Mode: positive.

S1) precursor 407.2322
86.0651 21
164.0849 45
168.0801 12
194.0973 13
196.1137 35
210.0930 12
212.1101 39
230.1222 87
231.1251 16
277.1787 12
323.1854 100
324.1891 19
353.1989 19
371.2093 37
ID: Losses from the precursor: 2 H2O to 371.2093, 3 H2O to 353.1989. Retention 2.4 min.

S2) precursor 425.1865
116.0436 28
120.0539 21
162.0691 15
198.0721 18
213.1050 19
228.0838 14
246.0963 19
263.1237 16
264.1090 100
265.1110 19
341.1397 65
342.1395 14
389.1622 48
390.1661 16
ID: Not annotated. Retention 2.4 min.

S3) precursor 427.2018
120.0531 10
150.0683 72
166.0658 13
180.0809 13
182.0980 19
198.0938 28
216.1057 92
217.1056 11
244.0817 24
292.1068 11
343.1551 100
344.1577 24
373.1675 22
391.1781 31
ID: Losses from the precursor: 2 H2O to 391.1781, 3 H2O to 373.1675. Retention 2.1 min.

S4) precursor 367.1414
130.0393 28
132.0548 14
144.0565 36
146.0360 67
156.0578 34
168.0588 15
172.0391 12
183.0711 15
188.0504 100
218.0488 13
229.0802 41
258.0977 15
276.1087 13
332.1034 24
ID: Losses from the precursor: H2O + NH3 to 332.1034. Low-mass fragments fit 132.0548 C7H6N3+, 130.0393 C7H4N3+. Retention 0.9 min.

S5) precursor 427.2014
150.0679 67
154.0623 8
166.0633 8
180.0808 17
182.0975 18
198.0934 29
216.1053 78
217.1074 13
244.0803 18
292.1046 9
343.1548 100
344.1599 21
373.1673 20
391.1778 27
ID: Losses from the precursor: 2 H2O to 391.1778, 3 H2O to 373.1673. Formula candidates: C20H32N2O6P+ (score 0.21, explains 89%). Retention 2.2 min.

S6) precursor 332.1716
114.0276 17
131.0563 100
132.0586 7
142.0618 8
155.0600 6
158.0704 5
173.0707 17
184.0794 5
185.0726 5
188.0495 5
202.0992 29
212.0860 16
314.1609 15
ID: Losses from the precursor: H2O to 314.1609. Low-mass fragments fit 158.0704 C9H8N3+. Retention 2.0 min.

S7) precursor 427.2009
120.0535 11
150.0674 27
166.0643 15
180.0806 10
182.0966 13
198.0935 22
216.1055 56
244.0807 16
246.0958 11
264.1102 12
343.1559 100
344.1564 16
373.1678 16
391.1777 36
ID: Losses from the precursor: 2 H2O to 391.1777, 3 H2O to 373.1678. Retention 2.0 min.

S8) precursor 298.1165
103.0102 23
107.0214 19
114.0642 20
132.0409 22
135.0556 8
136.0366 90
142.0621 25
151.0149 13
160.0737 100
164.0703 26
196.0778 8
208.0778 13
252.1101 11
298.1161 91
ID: Losses from the precursor: CH2O2 to 252.1101. Retention 1.0 min.

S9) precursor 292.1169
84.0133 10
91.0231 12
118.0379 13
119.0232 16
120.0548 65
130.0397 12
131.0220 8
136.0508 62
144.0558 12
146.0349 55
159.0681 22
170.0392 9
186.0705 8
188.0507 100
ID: Low-mass fragments fit 130.0397 C7H4N3+, 120.0548 C6H6N3+. Retention 1.6 min.

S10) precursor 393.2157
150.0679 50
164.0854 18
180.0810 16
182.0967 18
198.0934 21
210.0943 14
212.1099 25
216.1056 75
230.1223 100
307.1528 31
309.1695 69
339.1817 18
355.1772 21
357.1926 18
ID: Losses from the precursor: 2 H2O to 357.1926, 3 H2O to 339.1817. Retention 1.5 min.

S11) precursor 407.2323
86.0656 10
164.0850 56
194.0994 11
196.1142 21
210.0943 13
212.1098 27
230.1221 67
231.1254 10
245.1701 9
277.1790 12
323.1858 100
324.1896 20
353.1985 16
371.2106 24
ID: Losses from the precursor: 2 H2O to 371.2106, 3 H2O to 353.1985. Retention 2.4 min.

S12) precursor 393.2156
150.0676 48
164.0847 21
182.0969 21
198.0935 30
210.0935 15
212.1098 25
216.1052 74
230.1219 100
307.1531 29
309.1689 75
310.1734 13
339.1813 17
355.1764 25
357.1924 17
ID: Losses from the precursor: 2 H2O to 357.1924. Retention 1.4 min.

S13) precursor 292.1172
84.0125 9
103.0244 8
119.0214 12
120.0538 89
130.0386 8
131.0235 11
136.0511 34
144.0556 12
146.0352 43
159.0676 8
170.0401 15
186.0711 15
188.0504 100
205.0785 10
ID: Low-mass fragments fit 144.0556 C8H6N3+. Retention 1.6 min.

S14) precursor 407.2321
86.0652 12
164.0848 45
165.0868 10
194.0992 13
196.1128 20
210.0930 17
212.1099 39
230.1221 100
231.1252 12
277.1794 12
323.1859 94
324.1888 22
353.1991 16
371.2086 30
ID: Losses from the precursor: 2 H2O to 371.2086, 3 H2O to 353.1991. Retention 2.1 min.

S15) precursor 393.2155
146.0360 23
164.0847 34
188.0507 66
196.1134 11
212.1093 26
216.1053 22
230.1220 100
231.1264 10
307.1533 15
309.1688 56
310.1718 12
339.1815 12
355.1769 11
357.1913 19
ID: Losses from the precursor: 3 H2O to 339.1815. Retention 0.9 min.

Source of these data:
Organism or sample type: Amanita muscaria subsp. flavivolvata
Instrument: impact HD
Extract: methanol
Material: mushroom fruiting body tissue
Setting: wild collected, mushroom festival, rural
Dataset: Mount Pisgah Mushrooms 2019 Samples
Tags: Mushrooms, Mount Pisgah
